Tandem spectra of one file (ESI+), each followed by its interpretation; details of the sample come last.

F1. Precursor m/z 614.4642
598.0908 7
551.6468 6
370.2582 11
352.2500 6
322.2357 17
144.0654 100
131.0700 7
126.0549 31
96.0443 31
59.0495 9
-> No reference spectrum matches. Candidate ion formulas, none certain: C34H64NO8+ (score 0.14, explains 82%). Fragments with one fitting formula: 144.0654 C6H10NO3+, 126.0549 C6H8NO2+, 59.0495 C3H7O+. Elutes at 459 s.

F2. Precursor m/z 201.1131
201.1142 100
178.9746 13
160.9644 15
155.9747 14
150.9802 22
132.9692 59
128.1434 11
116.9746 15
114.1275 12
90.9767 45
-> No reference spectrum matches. No confident formula. Fragments with one fitting formula: 114.1275 C7H16N+. Elutes at 708 s.

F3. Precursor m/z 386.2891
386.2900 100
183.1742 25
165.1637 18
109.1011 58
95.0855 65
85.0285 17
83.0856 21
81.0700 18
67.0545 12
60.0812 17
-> C21H40NO5+; most likely C21H39NO5 as [M+H]+. No structure assigned. (p = 0.84). Elutes at 304 s.
Assigned peaks: 60.0812 = C3H10N+; 67.0545 = C5H7+; 81.0700 = C6H9+; 83.0856 = C6H11+; 85.0285 = C4H5O2+; 95.0855 = C7H11+; 109.1011 = C8H13+; 165.1637 = C12H21+; 183.1742 = C12H23O+; 386.2900 = C21H40NO5+ precursor

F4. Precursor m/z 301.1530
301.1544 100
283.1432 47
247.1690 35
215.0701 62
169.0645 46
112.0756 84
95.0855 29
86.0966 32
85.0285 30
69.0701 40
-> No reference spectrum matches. Candidate ion formulas, none certain: C17H21N2O3+ (score 0.75, explains 91%). The first would be C17H20N2O3 as [M+H]+. Under C17H21N2O3+: main product ions: 283.1432 C17H19N2O2+, 215.0701 C13H11O3+, 169.0645 C12H9O+, 112.0756 C6H10NO+, 95.0855 C7H11+, 86.0966 C5H12N+, 85.0285 C4H5O2+, 69.0701 C5H9+. Losses from the precursor: H2O to 283.1432. Elutes at 276 s.

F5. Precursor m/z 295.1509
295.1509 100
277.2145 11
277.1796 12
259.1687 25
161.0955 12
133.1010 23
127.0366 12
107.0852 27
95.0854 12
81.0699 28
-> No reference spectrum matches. No confident formula. Fragments with one fitting formula: 133.1010 C10H13+, 107.0852 C8H11+, 95.0854 C7H11+, 81.0699 C6H9+. Elutes at 294 s.

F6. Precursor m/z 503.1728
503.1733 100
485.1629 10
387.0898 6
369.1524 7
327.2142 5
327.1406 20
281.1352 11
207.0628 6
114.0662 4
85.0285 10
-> Tentative composition C20H32NaO13+. (p = 0.83). Elutes at 253 s.
Assigned peaks: 85.0285 = C4H5O2+; 207.0628 = C9H12NaO4+; 281.1352 = C13H22NaO5+; 327.1406 = C14H24NaO7+; 369.1524 = C16H26NaO8+; 387.0898 = C14H20NaO11+; 485.1629 = C20H30NaO12+ loss of H2O; 503.1733 = C20H32NaO13+ precursor

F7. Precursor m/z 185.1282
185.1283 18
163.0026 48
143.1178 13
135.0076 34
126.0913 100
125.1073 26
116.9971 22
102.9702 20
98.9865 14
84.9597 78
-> C9H17N2O2+; most likely C9H16N2O2 as [M+H]+. No structure assigned. Some main peaks are unassigned, so the spectrum may be mixed. Elutes at 321 s.

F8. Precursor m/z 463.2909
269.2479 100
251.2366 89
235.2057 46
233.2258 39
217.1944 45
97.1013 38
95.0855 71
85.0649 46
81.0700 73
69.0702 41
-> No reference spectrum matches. Candidate ion formulas, none certain: C23H43O9+ (score 0.49, explains 100%). Fragments with one fitting formula: 97.1013 C7H13+, 95.0855 C7H11+, 85.0649 C5H9O+, 81.0700 C6H9+, 69.0702 C5H9+. Elutes at 296 s.

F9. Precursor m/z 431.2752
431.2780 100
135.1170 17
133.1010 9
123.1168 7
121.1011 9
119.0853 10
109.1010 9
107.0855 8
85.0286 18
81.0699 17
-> C24H40NaO5+; most likely C24H40O5 as [M+Na]+. No structure assigned. A better scan would help confirm this. (p = 0.84). Elutes at 297 s.
Assigned peaks: 81.0699 = C6H9+; 85.0286 = C4H5O2+; 107.0855 = C8H11+; 109.1010 = C8H13+; 119.0853 = C9H11+; 121.1011 = C9H13+; 123.1168 = C9H15+; 133.1010 = C10H13+; 135.1170 = C10H15+; 431.2780 = C24H40NaO5+ precursor

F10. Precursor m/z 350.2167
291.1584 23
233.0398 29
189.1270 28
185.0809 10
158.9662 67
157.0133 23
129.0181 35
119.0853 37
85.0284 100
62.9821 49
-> Tentative composition C16H32NO7+. (p = 0.57). Elutes at 289 s.
Assigned peaks: 85.0284 = C4H5O2+; 119.0853 = C9H11+; 129.0181 = C5H5O4+; 157.0133 = C6H5O5+; 185.0809 = C9H13O4+; 189.1270 = C13H17O+

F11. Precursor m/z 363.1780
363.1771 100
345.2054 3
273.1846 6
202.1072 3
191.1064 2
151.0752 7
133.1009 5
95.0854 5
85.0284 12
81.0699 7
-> Tentative composition C18H28NaO6+. (p = 0.59). Elutes at 267 s.
Assigned peaks: 81.0699 = C6H9+; 85.0284 = C4H5O2+; 95.0854 = C7H11+; 133.1009 = C10H13+; 151.0752 = C9H11O2+; 191.1064 = C12H15O2+; 363.1771 = C18H28NaO6+ precursor

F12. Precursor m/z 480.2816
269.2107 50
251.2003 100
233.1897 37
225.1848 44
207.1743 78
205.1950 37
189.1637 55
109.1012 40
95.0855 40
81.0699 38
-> C22H42NO10+; most likely C22H38O10 as [M+NH4]+. No structure assigned. (p = 0.71). Elutes at 270 s.
Assigned peaks: 81.0699 = C6H9+; 95.0855 = C7H11+; 109.1012 = C8H13+; 189.1637 = C14H21+; 205.1950 = C15H25+; 207.1743 = C14H23O+; 225.1848 = C14H25O2+; 233.1897 = C16H25O+; 251.2003 = C16H27O2+; 269.2107 = C16H29O3+

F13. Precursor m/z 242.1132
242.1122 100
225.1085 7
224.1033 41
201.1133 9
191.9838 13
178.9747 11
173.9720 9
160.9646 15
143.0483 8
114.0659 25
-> Tentative composition C10H16N3O4+. Elutes at 704 s.

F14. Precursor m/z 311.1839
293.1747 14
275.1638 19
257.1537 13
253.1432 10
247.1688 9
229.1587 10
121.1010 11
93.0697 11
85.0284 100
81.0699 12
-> Tentative composition C17H27O5+. Another ion of the same compound would help confirm this. (p = 0.86). Elutes at 260 s.
Assigned peaks: 81.0699 = C6H9+; 85.0284 = C4H5O2+; 93.0697 = C7H9+; 121.1010 = C9H13+; 229.1587 = C16H21O+ loss of CH6O4; 247.1688 = C16H23O2+ loss of CH2O2 + H2O; 253.1432 = C14H21O4+ loss of C3H6O; 257.1537 = C17H21O2+ loss of 3 H2O; 275.1638 = C17H23O3+ loss of 2 H2O; 293.1747 = C17H25O4+ loss of H2O

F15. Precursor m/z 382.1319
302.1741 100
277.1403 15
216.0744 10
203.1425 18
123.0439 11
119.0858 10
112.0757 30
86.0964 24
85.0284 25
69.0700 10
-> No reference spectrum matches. Candidate ion formulas, none certain: C18H24NO6S+ (score 0.24, explains 79%). Losses from the precursor: SO3 to 302.1741. Fragments with one fitting formula: 119.0858 C9H11+, 112.0757 C6H10NO+, 86.0964 C5H12N+, 85.0284 C4H5O2+, 69.0700 C5H9+. Elutes at 256 s.

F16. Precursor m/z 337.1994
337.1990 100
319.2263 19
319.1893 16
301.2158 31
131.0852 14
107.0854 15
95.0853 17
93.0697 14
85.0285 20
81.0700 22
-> Tentative composition C19H29O5+. Another ion of the same compound would help confirm this. (p = 0.72). Elutes at 282 s.
Assigned peaks: 81.0700 = C6H9+; 85.0285 = C4H5O2+; 93.0697 = C7H9+; 95.0853 = C7H11+; 107.0854 = C8H11+; 131.0852 = C10H11+; 319.1893 = C19H27O4+ loss of H2O; 337.1990 = C19H29O5+ precursor

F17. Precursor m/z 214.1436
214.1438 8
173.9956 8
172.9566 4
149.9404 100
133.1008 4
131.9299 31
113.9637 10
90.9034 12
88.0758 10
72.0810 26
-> Tentative composition C11H20NO3+. Another ion of the same compound would help confirm this. Some main peaks are unassigned, so the spectrum may be mixed. Elutes at 371 s.

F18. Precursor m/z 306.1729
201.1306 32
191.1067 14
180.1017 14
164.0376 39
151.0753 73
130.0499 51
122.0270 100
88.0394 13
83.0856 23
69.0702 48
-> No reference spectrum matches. Candidate ion formulas, none certain: C14H28NO4S+ (score 0.64, explains 87%). The first would be C14H27NO4S as [M+H]+. Under C14H28NO4S+: fragments: 201.1306 C11H21OS+, 191.1067 C12H15O2+, 164.0376 C5H10NO3S+, 151.0753 C9H11O2+, 130.0499 C5H8NO3+, 122.0270 C3H8NO2S+, 88.0394 C3H6NO2+, 83.0856 C6H11+, 69.0702 C5H9+. Elutes at 256 s.

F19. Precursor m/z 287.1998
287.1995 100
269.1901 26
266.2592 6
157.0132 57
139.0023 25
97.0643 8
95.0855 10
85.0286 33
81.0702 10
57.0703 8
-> Tentative composition C19H27O2+. (p = 0.76). Elutes at 308 s.
Assigned peaks: 57.0703 = C4H9+; 81.0702 = C6H9+; 85.0286 = C4H5O2+; 95.0855 = C7H11+; 97.0643 = C6H9O+; 269.1901 = C19H25O+ loss of H2O; 287.1995 = C19H27O2+ precursor
Structure candidates, most likely first: 11beta,17beta-dihydroxyandrost-4-ene-3-one, CC12CCC(=O)C=C1CCC1C2C(O)CC2(C)C(O)CCC12 as [M+H-H2O]+ (22%); 6-Dehydrotestosterone, CC12CCC(=O)C=C1C=CC1C2CCC2(C)C(O)CCC12 as [M+H]+ (6%); 4-Androstene-3,17-dione, CC12CCC3C(CCC4=CC(=O)CCC43C)C1CCC2=O as [M+H]+ (5%); other (67%)

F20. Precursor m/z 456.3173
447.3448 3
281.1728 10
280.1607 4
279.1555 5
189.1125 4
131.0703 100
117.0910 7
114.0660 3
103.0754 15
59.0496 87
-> C21H46NO9+; most likely C21H42O9 as [M+NH4]+. No structure assigned. A better scan would help confirm this. (p = 0.87). Elutes at 255 s.
Assigned peaks: 59.0496 = C3H7O+; 103.0754 = C5H11O2+; 117.0910 = C6H13O2+; 131.0703 = C6H11O3+
Structure candidates for C21H42O9 [M+NH4]+, most likely first: CC(O)COC(C)COC(C)COC(C)COC(C)COC(C)COC(C)C(=O)O (in silico) (13%); CC(O)COC(C)COC(C)COC(C)COC(C)COC(C)COCCC(=O)O (4%); other (83%)

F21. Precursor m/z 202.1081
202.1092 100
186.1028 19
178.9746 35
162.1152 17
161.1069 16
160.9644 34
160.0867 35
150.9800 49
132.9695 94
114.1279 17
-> The ion is C10H12N5+. A better scan would help confirm this. Elutes at 704 s.

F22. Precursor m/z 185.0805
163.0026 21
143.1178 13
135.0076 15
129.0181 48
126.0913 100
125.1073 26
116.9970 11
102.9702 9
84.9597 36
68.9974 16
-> Tentative composition C9H13O4+. Possibly formed in the source. Some main peaks are unassigned, so the spectrum may be mixed. Elutes at 288 s.

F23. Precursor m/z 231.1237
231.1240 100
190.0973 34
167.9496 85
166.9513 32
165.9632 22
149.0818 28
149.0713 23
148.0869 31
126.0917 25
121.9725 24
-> Tentative composition C12H15N4O+. This spectrum alone may not be enough to confirm it. Elutes at 521 s.

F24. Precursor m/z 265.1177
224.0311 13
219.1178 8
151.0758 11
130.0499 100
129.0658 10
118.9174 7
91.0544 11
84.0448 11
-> [M+H]+ of C13H16N2O4; best candidate, uncertain: Phenylacetylglutamine, NC(=O)CCC(NC(=O)Cc1ccccc1)C(=O)O. (p = 0.51). Elutes at 532 s.
Assigned peaks: 84.0448 = C4H6NO+; 91.0544 = C7H7+; 129.0658 = C5H9N2O2+; 130.0499 = C5H8NO3+; 151.0758 = C9H11O2+
Structure candidates for C13H16N2O4 [M+H]+, most likely first: Phenylacetylglutamine, NC(=O)CCC(NC(=O)Cc1ccccc1)C(=O)O (51%); other (49%)

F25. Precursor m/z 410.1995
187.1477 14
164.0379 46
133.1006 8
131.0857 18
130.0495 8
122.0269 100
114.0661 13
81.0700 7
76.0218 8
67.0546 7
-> C21H32NO5S+; most likely C21H31NO5S as [M+H]+. No structure assigned. (p = 0.77). Elutes at 323 s.
Assigned peaks: 67.0546 = C5H7+; 76.0218 = C2H6NS+; 81.0700 = C6H9+; 122.0269 = C3H8NO2S+; 130.0495 = C5H8NO3+; 131.0857 = C10H11+; 133.1006 = C10H13+; 164.0379 = C5H10NO3S+; 187.1477 = C14H19+
Structure candidates for C21H31NO5S [M+H]+, most likely first: CCCCCC=CC=CC=CC=CC(CC(=O)O)SCC(NC(C)=O)C(=O)O (in silico) (20%); other (80%)

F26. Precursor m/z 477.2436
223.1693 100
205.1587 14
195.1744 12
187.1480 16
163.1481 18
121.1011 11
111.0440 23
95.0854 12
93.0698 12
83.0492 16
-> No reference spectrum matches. Candidate ion formulas, none certain: C21H37N2O10+ (score 0.53, explains 96%). Under C21H37N2O10+: peaks explained: 223.1693 C14H23O2+, 205.1587 C14H21O+, 195.1744 C13H23O+, 187.1480 C14H19+, 163.1481 C12H19+, 121.1011 C9H13+, 111.0440 C6H7O2+, 95.0854 C7H11+, 93.0698 C7H9+, 83.0492 C5H7O+. Elutes at 275 s.

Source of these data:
Organism or sample type: Homo sapiens
Instrument: Q Exactive
Method: C18 RP-UHPLC, positive mode, Q Exactive
Clinical group: no diabetes, overweight
Material: urine
Title: IIN - Seed Urine Data
Keywords: Urine, Diabetes, Human
